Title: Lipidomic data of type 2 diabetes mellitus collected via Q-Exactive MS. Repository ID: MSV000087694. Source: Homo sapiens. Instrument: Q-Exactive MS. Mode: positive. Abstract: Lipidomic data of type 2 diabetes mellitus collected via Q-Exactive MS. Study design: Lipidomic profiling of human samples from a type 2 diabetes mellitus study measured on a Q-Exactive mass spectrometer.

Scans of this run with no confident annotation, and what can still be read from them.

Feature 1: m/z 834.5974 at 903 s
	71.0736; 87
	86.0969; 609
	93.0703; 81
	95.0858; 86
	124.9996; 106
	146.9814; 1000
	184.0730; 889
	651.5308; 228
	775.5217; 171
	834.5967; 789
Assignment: Likely formula C46H86NO8P ([M+Na]+, ion C46H86NNaO8P+). Class: Glycerophospholipids. Confidence 0.84.
Peak assignments: 86.0969 C5H12N+; 93.0703 C7H9+; 95.0858 C7H11+; 146.9814 C2H5NaO4P+; 834.5967 C46H86NNaO8P+ precursor

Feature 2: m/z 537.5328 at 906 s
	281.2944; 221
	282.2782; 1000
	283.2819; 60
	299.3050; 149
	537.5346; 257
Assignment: Best ion formula, uncertain: C34H69N2O2+. A better scan would help confirm this.

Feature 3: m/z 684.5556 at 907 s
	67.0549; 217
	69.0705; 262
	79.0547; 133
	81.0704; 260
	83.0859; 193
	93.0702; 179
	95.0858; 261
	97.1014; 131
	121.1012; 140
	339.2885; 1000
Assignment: The ion is C43H74NO5+. Class: Glycerolipids. Confidence 1.00.
Peak assignments: 67.0549 C5H7+; 69.0705 C5H9+; 79.0547 C6H7+; 81.0704 C6H9+; 83.0859 C6H11+; 93.0702 C7H9+; 95.0858 C7H11+; 97.1014 C7H13+; 121.1012 C9H13+

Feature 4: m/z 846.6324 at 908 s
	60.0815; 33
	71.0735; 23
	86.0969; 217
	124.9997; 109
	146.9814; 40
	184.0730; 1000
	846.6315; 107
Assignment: Likely formula C50H88NO7P ([M+H]+, ion C50H89NO7P+). A better scan would help confirm this. Confidence 0.73.
Peak assignments: 86.0969 C5H12N+; 124.9997 C2H6O4P+; 184.0730 C5H15NO4P+; 846.6315 C50H89NO7P+ precursor

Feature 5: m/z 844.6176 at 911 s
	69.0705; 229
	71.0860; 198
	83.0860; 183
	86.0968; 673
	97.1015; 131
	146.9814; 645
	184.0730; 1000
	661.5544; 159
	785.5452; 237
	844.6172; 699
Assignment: Mass differences fit C3H9N to 785.5452. Low-mass fragments fit 97.1015 C7H13+, 86.0968 C5H12N+, 83.0860 C6H11+, 71.0860 C5H11+, 69.0705 C5H9+.

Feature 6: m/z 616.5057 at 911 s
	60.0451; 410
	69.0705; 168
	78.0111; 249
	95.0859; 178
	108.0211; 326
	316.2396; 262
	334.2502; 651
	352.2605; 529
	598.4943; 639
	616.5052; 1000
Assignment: Low-mass fragments fit 95.0859 C7H11+, 69.0705 C5H9+.

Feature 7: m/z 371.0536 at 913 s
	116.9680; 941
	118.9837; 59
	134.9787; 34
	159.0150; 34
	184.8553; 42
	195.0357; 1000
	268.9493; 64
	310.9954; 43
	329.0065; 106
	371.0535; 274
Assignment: Reads as metal adduct ion. Confidence 0.78.

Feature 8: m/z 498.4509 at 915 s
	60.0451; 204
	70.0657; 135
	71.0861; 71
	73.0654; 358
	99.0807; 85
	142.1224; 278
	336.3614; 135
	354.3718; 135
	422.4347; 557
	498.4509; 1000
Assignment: The ion is C30H60NO4+. Confidence 0.92.
Peak assignments: 60.0451 C2H6NO+; 70.0657 C4H8N+; 71.0861 C5H11+; 73.0654 C4H9O+; 99.0807 C6H11O+; 142.1224 C8H16NO+; 498.4509 C30H60NO4+ precursor

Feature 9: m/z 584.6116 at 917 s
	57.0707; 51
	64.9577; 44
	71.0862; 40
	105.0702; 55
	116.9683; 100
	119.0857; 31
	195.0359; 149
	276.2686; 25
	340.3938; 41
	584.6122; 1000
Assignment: Low-mass fragments fit 119.0857 C9H11+, 105.0702 C8H9+, 71.0862 C5H11+.

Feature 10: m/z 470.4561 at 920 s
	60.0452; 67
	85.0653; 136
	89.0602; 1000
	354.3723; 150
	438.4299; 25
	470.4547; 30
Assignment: Best ion formula, uncertain: C29H60NO3+. Confidence 0.88.
Peak assignments: 60.0452 C2H6NO+; 85.0653 C5H9O+; 470.4547 C29H60NO3+ precursor

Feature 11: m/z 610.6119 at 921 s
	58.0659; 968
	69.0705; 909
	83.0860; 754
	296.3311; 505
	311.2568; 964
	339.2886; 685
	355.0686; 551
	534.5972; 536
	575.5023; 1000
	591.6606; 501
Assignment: Best ion formula, uncertain: C39H80NO3+. The call may need more than this one scan. Confidence 0.63.
Peak assignments: 58.0659 C3H8N+; 69.0705 C5H9+; 83.0860 C6H11+; 296.3311 C20H42N+; 534.5972 C37H76N+

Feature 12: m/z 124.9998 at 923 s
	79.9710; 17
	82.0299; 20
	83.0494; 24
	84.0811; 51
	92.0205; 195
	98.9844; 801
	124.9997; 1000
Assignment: Best ion formula, uncertain: C2H6O4P+. Possibly formed in the source. Confidence 0.50.
Peak assignments: 98.9844 H4O4P+; 124.9997 C2H6O4P+ precursor

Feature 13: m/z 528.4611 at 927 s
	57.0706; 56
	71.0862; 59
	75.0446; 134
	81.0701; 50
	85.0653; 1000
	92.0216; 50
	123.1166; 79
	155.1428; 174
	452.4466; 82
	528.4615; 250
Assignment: Best ion formula, uncertain: C31H62NO5+. Confidence 0.77.
Peak assignments: 57.0706 C4H9+; 71.0862 C5H11+; 75.0446 C3H7O2+; 81.0701 C6H9+; 85.0653 C5H9O+; 123.1166 C9H15+; 155.1428 C10H19O+; 452.4466 C29H58NO2+; 528.4615 C31H62NO5+ precursor

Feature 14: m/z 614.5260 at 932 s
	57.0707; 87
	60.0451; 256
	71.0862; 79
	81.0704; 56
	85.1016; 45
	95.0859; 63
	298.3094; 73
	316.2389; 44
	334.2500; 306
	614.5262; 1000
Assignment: Low-mass fragments fit 95.0859 C7H11+, 85.1016 C6H13+, 81.0704 C6H9+, 71.0862 C5H11+.

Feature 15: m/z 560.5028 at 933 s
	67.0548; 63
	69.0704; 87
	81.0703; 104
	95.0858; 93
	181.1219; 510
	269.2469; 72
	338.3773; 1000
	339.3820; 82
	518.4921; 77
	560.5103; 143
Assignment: Best ion formula, uncertain: C36H66NO3+.

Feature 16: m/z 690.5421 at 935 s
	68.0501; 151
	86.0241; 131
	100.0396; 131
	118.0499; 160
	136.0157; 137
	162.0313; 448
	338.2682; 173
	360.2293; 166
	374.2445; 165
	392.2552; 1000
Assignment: Low-mass fragments fit 118.0499 C4H8NO3+, 100.0396 C4H6NO2+, 86.0241 C3H4NO2+, 68.0501 C4H6N+.

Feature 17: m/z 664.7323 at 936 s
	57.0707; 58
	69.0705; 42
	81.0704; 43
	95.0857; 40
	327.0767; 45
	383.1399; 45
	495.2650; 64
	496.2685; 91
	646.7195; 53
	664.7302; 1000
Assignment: Low-mass fragments fit 95.0857 C7H11+, 81.0704 C6H9+, 69.0705 C5H9+.

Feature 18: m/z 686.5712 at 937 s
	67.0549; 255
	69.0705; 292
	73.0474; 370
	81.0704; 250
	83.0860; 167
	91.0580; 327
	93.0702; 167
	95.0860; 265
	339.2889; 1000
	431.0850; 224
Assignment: The ion is C43H76NO5+.

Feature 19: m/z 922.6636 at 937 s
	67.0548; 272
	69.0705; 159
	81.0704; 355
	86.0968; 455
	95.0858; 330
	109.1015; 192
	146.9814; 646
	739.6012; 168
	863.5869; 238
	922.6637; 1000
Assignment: Best ion formula, uncertain: C54H94NNaO7P+. This ion alone may not settle the call. Confidence 0.89.
Peak assignments: 67.0548 C5H7+; 69.0705 C5H9+; 81.0704 C6H9+; 86.0968 C5H12N+; 95.0858 C7H11+; 109.1015 C8H13+; 146.9814 C2H5NaO4P+; 922.6637 C54H94NNaO7P+ precursor

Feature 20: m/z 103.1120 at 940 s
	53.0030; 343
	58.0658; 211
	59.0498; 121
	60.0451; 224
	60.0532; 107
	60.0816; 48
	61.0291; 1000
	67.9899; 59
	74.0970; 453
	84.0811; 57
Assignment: Low-mass fragments fit 74.0970 C4H12N+.

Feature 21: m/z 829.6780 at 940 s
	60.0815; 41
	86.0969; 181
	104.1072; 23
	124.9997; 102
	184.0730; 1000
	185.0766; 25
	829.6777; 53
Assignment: Best ion formula, uncertain: C47H94N2O7P+. Confidence 0.64.
Peak assignments: 60.0815 C3H10N+; 86.0969 C5H12N+; 124.9997 C2H6O4P+; 184.0730 C5H15NO4P+; 829.6777 C47H94N2O7P+ precursor

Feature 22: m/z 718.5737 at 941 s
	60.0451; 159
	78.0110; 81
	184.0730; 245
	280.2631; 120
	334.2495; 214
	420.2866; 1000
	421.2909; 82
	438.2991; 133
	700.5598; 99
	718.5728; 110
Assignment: Tentative formulas, best first: C42H76N3O6+, score 0.11.

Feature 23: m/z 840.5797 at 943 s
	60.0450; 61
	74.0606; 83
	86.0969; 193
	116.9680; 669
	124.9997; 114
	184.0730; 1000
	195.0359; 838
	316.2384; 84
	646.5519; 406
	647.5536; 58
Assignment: Low-mass fragments fit 86.0969 C5H12N+, 74.0606 C3H8NO+, 60.0450 C2H6NO+.

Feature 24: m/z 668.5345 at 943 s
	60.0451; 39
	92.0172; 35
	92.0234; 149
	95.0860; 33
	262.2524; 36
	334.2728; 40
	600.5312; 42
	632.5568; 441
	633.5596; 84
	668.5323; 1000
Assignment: Reads as inorganic or metal-containing ion. A better scan would help confirm this. Confidence 0.78.

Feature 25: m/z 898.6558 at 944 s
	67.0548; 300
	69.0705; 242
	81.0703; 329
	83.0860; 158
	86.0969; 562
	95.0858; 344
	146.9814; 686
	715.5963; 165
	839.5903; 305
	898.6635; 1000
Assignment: Low-mass fragments fit 95.0858 C7H11+, 86.0969 C5H12N+, 83.0860 C6H11+, 81.0703 C6H9+, 69.0705 C5H9+, 67.0548 C5H7+.

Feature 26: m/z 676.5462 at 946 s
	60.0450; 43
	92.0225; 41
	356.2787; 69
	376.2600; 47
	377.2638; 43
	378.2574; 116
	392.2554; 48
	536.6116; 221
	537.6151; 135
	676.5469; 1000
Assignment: Low-mass fragments fit 60.0450 C2H6NO+.

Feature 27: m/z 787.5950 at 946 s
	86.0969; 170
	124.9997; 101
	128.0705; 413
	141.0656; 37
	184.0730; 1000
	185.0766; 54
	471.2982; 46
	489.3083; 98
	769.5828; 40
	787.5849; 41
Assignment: Likely formula C43H80NO8P ([M+NH4]+, ion C43H84N2O8P+). Confidence 0.80.
Peak assignments: 86.0969 C5H12N+; 124.9997 C2H6O4P+; 128.0705 C6H10NO2+; 184.0730 C5H15NO4P+; 471.2982 C24H44N2O5P+; 489.3083 C24H46N2O6P+

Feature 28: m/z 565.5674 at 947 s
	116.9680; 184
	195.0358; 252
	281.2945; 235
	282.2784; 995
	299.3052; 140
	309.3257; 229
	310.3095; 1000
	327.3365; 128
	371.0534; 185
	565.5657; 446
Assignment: The ion is C36H73N2O2+.

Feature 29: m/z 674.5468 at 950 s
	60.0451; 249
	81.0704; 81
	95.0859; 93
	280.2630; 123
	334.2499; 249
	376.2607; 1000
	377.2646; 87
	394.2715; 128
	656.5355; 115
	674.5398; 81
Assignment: Low-mass fragments fit 95.0859 C7H11+, 81.0704 C6H9+.

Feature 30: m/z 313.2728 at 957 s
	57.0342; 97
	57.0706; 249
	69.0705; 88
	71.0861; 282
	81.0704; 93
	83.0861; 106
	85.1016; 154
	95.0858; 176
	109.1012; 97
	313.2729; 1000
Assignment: Likely the lipid MG 16:0 (C19H38O4, [M+H-H2O]+). Confidence 0.84.
Peak assignments: 57.0342 C3H5O+; 57.0706 C4H9+; 69.0705 C5H9+; 71.0861 C5H11+; 81.0704 C6H9+; 83.0861 C6H11+; 85.1016 C6H13+; 95.0858 C7H11+; 109.1012 C8H13+; 313.2729 C19H37O3+ precursor
